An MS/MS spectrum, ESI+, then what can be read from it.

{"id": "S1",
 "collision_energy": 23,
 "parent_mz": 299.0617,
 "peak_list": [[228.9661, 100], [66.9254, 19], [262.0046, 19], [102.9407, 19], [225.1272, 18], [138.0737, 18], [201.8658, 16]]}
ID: Reads as inorganic or metal-containing ion. Retention time: 29.2 min.

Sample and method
Sample origin: Homo sapiens
Mass spectrometer: Thermo Orbitrap Exploris 240
Preparation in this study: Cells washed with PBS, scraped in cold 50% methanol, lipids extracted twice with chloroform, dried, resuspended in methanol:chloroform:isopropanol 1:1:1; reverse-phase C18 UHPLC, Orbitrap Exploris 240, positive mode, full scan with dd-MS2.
This injection: treatment: mock infection; material: cultured fibroblast cells; time: 48 hours post infection; strain: HFF-hTERT fibroblasts; sample source: Primary human fibroblast cells (HFF)
Title: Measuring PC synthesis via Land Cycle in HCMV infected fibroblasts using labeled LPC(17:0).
